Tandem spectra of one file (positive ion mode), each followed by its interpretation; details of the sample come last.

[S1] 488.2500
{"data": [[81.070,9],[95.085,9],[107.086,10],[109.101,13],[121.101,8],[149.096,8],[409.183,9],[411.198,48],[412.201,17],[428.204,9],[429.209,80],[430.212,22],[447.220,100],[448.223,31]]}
Small ions: 109.101 C8H13+, 107.086 C8H11+, 95.085 C7H11+, 81.070 C6H9+. Formula: undetermined. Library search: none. Eluted at 271 s.

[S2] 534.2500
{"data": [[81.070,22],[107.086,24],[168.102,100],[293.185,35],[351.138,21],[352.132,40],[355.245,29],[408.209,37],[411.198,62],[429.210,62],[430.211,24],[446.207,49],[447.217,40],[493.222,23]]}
Small ions: 107.086 C8H11+, 81.070 C6H9+. Formula: undetermined. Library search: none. Eluted at 284 s.

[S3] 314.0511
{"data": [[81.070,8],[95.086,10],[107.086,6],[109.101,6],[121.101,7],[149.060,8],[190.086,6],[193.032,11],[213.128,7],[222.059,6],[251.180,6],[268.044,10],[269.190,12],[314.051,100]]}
Small ions: 109.101 C8H13+, 107.086 C8H11+, 95.086 C7H11+, 81.070 C6H9+. Formula: undetermined. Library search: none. Eluted at 266 s.

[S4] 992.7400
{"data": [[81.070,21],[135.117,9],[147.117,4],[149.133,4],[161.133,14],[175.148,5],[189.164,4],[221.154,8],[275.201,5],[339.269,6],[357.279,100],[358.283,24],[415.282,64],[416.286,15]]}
Small ions: 161.133 C12H17+, 135.117 C10H15+, 81.070 C6H9+. Formula: undetermined. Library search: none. Eluted at 270 s.

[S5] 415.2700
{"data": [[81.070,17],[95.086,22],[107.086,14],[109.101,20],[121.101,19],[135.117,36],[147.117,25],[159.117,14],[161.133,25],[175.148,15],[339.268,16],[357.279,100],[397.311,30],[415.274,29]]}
Small ions: 161.133 C12H17+, 159.117 C12H15+, 147.117 C11H15+, 135.117 C10H15+, 109.101 C8H13+, 107.086 C8H11+, 95.086 C7H11+, 81.070 C6H9+. Formula: undetermined. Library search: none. Eluted at 283 s.

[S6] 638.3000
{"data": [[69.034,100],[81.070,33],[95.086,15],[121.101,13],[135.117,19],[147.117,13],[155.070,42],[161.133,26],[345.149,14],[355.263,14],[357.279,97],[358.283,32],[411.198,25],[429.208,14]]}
Tentatively CC(O)CC(=O)OC(C)CC(=O)OC(C)CC(=O)OC(C)CC(=O)OC(C)CC(=O)OC(C)CC(=O)OC(C)CC(=O)O (C28H44O15, [M+NH4]+). A better scan would help confirm this. Eluted at 265 s.
Ranked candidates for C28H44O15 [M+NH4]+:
CC(O)CC(=O)OC(C)CC(=O)OC(C)CC(=O)OC(C)CC(=O)OC(C)CC(=O)OC(C)CC(=O)OC(C)CC(=O)O, p=0.62
other, p=0.38
Peaks:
m/z 69.034 C4H5O+
m/z 81.070 C6H9+
m/z 95.086 C7H11+
m/z 135.117 C10H15+
m/z 147.117 C11H15+
m/z 155.070 C8H11O3+
m/z 161.133 C12H17+
m/z 345.149 C23H21O3+
m/z 357.279 C24H37O2+

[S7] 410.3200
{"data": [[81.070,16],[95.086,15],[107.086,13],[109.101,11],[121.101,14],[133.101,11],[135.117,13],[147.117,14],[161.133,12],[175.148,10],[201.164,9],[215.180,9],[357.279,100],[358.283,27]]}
Small ions: 161.133 C12H17+, 147.117 C11H15+, 135.117 C10H15+, 133.101 C10H13+, 109.101 C8H13+, 107.086 C8H11+, 95.086 C7H11+, 81.070 C6H9+. Formula: undetermined. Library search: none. Eluted at 281 s.

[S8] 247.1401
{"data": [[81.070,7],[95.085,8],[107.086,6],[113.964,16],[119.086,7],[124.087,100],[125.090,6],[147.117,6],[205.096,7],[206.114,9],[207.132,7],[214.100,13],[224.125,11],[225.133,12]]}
Best ion formula, uncertain: C9H19N4O4+. The call may need more than this one scan. Eluted at 279 s.
Peaks:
m/z 81.070 C6H9+
m/z 95.085 C7H11+
m/z 124.087 C6H10N3+
m/z 206.114 C7H16N3O4+ loss of C2H3N

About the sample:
Species: Rattus norvegicus
Acquired on: Q Exactive
Run details: material: feces
Title: ONR RatStudy
Accession: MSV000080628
